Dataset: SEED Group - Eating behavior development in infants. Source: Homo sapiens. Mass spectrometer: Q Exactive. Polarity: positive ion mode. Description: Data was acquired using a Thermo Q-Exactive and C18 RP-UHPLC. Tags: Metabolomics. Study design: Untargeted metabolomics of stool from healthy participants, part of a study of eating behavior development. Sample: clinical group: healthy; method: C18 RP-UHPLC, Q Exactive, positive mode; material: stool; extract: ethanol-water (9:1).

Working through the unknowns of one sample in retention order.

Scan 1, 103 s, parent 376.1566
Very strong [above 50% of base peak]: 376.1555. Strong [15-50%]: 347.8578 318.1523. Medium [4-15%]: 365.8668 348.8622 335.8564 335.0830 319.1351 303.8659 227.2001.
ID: Unassigned.

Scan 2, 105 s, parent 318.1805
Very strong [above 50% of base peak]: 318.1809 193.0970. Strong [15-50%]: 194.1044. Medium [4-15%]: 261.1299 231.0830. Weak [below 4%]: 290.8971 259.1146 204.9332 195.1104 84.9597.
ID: Likely formula C17H23N3O3 ([M+H]+, ion C17H24N3O3+).
Assigned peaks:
  318.1809 precursor
  194.1044 C10H14N2O2+•
  193.0970 C10H13N2O2+

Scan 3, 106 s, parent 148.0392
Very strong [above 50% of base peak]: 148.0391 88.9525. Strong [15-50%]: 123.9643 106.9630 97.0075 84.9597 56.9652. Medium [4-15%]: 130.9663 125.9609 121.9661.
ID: No annotation.

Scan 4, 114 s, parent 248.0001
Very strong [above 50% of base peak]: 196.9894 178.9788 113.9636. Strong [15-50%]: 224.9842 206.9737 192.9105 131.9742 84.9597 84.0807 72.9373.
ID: Unknown.

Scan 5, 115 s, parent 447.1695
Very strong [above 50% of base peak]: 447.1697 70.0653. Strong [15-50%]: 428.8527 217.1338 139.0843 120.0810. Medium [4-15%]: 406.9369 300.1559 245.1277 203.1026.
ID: Low-mass fragments fit 120.0810 C8H10N+, 70.0653 C4H8N+.

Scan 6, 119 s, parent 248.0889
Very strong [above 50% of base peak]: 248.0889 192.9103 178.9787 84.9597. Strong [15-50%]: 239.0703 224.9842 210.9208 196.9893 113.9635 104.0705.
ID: Composition C11H15NNaO4+; not identified further. Another ion of the same compound would help confirm this. Some main peaks are unassigned, so the spectrum may be mixed.

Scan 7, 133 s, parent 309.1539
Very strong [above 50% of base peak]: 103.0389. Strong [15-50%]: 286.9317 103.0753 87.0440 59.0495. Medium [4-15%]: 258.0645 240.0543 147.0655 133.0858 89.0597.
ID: Ion formula probably C13H25O8+.
Assigned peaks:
  147.0655 C6H11O4+
  103.0753 C5H11O2+
  103.0389 C4H7O3+
  89.0597 C4H9O2+
  87.0440 C4H7O2+
  59.0495 C3H7O+

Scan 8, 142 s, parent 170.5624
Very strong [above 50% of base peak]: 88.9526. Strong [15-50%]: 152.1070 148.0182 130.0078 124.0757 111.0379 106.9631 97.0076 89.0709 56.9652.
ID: Not annotated.
